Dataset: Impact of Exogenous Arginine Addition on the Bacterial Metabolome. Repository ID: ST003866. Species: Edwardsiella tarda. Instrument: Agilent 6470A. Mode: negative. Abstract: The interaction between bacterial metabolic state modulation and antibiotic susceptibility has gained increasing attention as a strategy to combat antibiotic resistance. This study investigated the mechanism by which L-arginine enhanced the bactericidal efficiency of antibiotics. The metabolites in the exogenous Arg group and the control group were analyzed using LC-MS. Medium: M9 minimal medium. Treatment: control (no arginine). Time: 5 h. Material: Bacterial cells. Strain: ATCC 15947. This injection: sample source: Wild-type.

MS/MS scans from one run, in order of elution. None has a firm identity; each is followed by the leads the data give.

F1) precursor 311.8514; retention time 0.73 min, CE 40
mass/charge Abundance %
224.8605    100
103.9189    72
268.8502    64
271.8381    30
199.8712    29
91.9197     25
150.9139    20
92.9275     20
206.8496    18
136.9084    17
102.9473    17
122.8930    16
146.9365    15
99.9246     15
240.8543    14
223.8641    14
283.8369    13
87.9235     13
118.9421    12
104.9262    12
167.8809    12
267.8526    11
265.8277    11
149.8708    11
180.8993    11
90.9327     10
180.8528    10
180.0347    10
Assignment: Reads as inorganic or metal-containing ion. The spectrum may be mixed.

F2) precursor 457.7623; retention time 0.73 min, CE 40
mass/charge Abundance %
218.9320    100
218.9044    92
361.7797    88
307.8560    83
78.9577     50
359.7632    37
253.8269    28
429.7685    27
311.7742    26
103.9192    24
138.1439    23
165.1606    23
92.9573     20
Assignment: Reads as inorganic or metal-containing ion.

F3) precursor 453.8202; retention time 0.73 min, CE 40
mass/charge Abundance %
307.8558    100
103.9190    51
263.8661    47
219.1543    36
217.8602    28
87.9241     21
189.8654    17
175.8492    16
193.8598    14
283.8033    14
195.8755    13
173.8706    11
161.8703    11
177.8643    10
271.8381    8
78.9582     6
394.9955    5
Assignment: Reads as inorganic or metal-containing ion. The spectrum may be mixed.

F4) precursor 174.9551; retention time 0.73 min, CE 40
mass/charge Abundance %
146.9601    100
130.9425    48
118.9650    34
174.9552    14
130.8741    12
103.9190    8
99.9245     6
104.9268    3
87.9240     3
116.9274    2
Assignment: Reads as inorganic or metal-containing ion.

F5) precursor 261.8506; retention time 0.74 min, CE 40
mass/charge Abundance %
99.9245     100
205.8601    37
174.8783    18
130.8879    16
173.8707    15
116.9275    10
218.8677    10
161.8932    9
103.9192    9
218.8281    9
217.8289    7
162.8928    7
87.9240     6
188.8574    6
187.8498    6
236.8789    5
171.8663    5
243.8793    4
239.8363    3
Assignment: Reads as inorganic or metal-containing ion.

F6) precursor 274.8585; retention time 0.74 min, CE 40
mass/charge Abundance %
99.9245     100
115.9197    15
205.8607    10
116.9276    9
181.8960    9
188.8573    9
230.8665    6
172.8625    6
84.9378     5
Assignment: Reads as inorganic or metal-containing ion.

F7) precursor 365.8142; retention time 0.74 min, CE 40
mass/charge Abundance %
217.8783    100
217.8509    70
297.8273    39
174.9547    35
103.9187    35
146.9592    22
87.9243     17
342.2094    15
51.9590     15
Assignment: Reads as inorganic or metal-containing ion. The spectrum may be mixed.

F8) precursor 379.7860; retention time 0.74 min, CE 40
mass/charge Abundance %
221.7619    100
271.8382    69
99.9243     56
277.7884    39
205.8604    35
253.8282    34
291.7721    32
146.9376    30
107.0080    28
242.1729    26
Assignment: Reads as inorganic or metal-containing ion. The spectrum may be mixed.

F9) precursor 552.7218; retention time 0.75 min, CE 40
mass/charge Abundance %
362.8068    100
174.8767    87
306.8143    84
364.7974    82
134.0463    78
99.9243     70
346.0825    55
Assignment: Reads as inorganic or metal-containing ion.

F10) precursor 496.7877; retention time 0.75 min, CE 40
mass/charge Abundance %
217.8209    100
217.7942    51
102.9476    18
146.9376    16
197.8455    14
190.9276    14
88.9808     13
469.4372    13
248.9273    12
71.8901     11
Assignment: Reads as inorganic or metal-containing ion.

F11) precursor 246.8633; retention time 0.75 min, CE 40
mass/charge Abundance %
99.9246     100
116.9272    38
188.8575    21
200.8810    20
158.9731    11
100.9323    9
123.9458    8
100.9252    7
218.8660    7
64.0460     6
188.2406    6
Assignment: Reads as inorganic or metal-containing ion.

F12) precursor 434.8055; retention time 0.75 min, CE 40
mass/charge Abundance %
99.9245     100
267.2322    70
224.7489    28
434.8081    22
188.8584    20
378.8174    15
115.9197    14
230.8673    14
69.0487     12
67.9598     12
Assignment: Reads as inorganic or metal-containing ion. The spectrum may be mixed.

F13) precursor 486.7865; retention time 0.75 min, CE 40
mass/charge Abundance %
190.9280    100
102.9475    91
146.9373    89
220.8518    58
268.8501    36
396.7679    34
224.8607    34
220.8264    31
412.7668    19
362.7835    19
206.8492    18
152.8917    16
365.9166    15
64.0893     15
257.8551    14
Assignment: Reads as inorganic or metal-containing ion.

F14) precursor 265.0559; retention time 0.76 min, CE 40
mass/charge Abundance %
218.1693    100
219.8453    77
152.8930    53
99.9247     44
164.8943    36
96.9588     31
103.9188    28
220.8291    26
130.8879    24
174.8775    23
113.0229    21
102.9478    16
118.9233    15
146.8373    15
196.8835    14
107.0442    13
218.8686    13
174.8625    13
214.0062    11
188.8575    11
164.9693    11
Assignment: Reads as inorganic or metal-containing ion.

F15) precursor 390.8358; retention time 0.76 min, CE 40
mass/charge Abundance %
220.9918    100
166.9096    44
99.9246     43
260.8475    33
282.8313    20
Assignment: Reads as inorganic or metal-containing ion.
